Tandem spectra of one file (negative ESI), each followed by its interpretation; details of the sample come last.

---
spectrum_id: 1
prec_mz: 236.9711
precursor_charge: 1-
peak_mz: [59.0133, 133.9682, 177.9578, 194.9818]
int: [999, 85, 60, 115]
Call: Small ions: 59.0133 C2H3O2-. Ranked ion formulas (unconfirmed): C6H5O8S- (score 0.78, explains 83%). The first would be C6H6O8S as [M-H]-. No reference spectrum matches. Retention 2385 s.

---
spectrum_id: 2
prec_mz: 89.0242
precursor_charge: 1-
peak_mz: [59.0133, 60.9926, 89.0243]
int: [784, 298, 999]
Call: Likely formula C3H6O3 ([M-H]-, ion C3H5O3-). (p = 0.89). Retention 2405 s.
Annotated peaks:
- 89.0243 C3H5O3- precursor
- 60.9926 CHO3- (C2H4 lost)
- 59.0133 C2H3O2- (CH2O lost)
Ranked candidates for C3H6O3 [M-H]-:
- 3-hydroxypropionic acid, O=C(O)CCO: 49%
- Dihydroxyacetone, O=C(CO)CO: 14%
- oxetane-2,2-diol, OC1(O)CCO1: 3%
- not listed: 34%

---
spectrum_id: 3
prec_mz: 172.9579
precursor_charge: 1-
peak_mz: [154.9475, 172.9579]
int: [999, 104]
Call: Likely inorganic or metal-containing ion. (p = 0.80). Retention 2406 s.

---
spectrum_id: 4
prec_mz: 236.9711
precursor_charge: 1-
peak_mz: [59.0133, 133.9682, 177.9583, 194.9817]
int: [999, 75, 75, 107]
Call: Small ions: 59.0133 C2H3O2-. Ranked ion formulas (unconfirmed): C6H5O8S- (score 0.71, explains 79%). The first would be C6H6O8S as [M-H]-. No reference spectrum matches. Retention 2408 s.

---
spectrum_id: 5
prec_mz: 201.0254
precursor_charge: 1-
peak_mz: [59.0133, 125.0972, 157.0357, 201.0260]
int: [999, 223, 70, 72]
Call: No formula scored well. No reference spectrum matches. Retention 2368 s.

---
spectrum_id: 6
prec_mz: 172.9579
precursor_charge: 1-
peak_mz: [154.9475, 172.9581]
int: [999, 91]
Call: Likely inorganic or metal-containing ion. (p = 0.80). Retention 2375 s.

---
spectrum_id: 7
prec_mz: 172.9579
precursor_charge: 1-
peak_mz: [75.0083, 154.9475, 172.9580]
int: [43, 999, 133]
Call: Likely inorganic or metal-containing ion. (p = 0.80). Retention 2398 s.

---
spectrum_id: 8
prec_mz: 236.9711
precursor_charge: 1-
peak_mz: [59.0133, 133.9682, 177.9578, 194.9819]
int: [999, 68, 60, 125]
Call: Small ions: 59.0133 C2H3O2-. Ranked ion formulas (unconfirmed): C6H5O8S- (score 0.84, explains 84%). The first would be C6H6O8S as [M-H]-. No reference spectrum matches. Retention 2415 s.

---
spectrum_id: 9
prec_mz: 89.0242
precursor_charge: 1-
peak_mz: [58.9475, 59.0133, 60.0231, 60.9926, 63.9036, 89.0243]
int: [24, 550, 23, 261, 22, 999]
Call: Ion formula probably C3H5O3-. (p = 0.64). Retention 2382 s.
Annotated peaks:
- 89.0243 C3H5O3- precursor
- 60.9926 CHO3- (C2H4 lost)
- 59.0133 C2H3O2- (CH2O lost)

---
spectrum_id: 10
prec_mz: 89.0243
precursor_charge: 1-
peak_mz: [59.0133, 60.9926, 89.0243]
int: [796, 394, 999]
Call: Ion formula probably C3H5O3-. (p = 0.77). Retention 2420 s.
Annotated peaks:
- 89.0243 C3H5O3- precursor
- 60.9926 CHO3- (C2H4 lost)
- 59.0133 C2H3O2- (CH2O lost)

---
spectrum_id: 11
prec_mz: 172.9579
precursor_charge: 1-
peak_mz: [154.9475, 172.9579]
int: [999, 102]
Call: Likely inorganic or metal-containing ion. (p = 0.80). Retention 2390 s.

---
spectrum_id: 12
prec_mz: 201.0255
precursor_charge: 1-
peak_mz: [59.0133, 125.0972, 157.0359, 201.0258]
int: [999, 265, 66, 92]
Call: No formula scored well. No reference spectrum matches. Retention 2393 s.

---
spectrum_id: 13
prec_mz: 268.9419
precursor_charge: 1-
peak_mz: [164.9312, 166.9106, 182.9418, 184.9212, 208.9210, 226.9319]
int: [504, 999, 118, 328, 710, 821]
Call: Likely inorganic or metal-containing ion. (p = 0.80). Retention 2373 s.

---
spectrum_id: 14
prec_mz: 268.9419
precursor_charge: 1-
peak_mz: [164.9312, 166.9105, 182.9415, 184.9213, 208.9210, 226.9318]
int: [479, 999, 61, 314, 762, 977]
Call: Likely inorganic or metal-containing ion. (p = 0.80). Retention 2388 s.

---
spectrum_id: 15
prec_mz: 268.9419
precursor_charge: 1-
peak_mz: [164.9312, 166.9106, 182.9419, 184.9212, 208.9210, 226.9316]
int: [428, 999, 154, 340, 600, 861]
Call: Likely inorganic or metal-containing ion. (p = 0.80). Retention 2411 s.

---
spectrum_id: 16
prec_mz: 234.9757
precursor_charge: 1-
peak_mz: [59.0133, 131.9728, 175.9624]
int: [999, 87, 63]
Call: Small ions: 59.0133 C2H3O2-. Ranked ion formulas (unconfirmed): C6H4ClN2O6- (score 0.26, explains 100%). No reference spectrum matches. Retention 2380 s.

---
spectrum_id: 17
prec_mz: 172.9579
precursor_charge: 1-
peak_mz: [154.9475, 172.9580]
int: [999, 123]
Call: Likely inorganic or metal-containing ion. (p = 0.80). Retention 2413 s.

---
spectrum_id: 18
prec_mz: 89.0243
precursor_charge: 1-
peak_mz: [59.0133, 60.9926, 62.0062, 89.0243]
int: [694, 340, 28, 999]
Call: Likely formula C3H6O3 ([M-H]-, ion C3H5O3-). (p = 0.88). Retention 2397 s.
Annotated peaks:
- 89.0243 C3H5O3- precursor
- 60.9926 CHO3- (C2H4 lost)
- 59.0133 C2H3O2- (CH2O lost)
Ranked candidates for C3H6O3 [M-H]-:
- 2-methyloxirane-2,3-diol, CC1(O)OC1O: 21%
- oxetane-2,2-diol, OC1(O)CCO1: 9%
- Methoxyacetic acid, COCC(=O)O: 8%
- Glyceraldehyde, O=CC(O)CO: 6%
- not listed: 56%

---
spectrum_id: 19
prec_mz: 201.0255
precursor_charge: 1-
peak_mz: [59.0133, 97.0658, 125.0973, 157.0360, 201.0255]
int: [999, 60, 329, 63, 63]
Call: No formula scored well. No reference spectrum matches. Retention 2408 s.

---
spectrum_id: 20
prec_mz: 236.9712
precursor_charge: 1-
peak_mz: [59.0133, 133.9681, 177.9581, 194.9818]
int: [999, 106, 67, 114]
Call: Small ions: 59.0133 C2H3O2-. Ranked ion formulas (unconfirmed): C6H5O8S- (score 0.81, explains 76%). The first would be C6H6O8S as [M-H]-. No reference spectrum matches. Retention 2393 s.

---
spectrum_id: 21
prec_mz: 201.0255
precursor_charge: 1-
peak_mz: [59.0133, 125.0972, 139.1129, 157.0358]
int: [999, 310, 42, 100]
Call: Neutral losses: CO2 to 157.0358. No formula scored well. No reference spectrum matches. Retention 2416 s.

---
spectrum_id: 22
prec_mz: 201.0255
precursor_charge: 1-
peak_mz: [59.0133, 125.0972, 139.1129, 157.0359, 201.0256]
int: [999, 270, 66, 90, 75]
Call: No formula scored well. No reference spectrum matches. Retention 2401 s.

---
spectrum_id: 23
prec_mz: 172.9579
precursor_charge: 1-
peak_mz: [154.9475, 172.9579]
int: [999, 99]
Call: Likely inorganic or metal-containing ion. (p = 0.80). Retention 2383 s.

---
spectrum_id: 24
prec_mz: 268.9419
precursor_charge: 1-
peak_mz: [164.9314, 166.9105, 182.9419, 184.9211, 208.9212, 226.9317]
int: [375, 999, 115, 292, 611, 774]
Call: Likely inorganic or metal-containing ion. (p = 0.80). Retention 2419 s.

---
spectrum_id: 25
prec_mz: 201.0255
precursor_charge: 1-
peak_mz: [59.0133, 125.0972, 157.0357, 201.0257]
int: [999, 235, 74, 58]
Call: No formula scored well. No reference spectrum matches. Retention 2376 s.

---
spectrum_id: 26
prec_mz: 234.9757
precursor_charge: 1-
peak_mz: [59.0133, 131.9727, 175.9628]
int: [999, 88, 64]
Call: Small ions: 59.0133 C2H3O2-. Ranked ion formulas (unconfirmed): C6H4ClN2O6- (score 0.36, explains 100%). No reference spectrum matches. Retention 2387 s.

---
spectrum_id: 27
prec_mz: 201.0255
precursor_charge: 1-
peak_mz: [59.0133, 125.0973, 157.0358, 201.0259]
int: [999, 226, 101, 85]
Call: Neutral losses: CO2 to 157.0358. No formula scored well. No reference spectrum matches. Retention 2383 s.

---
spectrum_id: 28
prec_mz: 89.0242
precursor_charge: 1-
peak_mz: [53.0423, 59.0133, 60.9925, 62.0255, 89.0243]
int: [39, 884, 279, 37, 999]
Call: Ion formula probably C3H5O3-. (p = 0.73). Retention 2390 s.
Annotated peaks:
- 89.0243 C3H5O3- precursor
- 60.9925 CHO3- (C2H4 lost)
- 59.0133 C2H3O2- (CH2O lost)
Ranked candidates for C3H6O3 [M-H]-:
- Methoxyacetic acid, COCC(=O)O: 4%
- oxetane-2,2-diol, OC1(O)CCO1: 4%
- 2-methyloxirane-2,3-diol, CC1(O)OC1O: 4%
- not listed: 88%

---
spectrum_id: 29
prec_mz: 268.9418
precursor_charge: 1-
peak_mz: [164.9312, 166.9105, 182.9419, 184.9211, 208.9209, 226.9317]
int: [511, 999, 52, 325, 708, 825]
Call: Likely inorganic or metal-containing ion. (p = 0.80). Retention 2404 s.

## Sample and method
Organism: Mus musculus
Mass spectrometer: Thermo Exactive Plus Orbitrap
Treatment: cystine starvation plus LPS
Material: bone marrow-derived macrophages
Time: 9 h
Method: HILIC, negative mode
Genotype: wild type
Sample: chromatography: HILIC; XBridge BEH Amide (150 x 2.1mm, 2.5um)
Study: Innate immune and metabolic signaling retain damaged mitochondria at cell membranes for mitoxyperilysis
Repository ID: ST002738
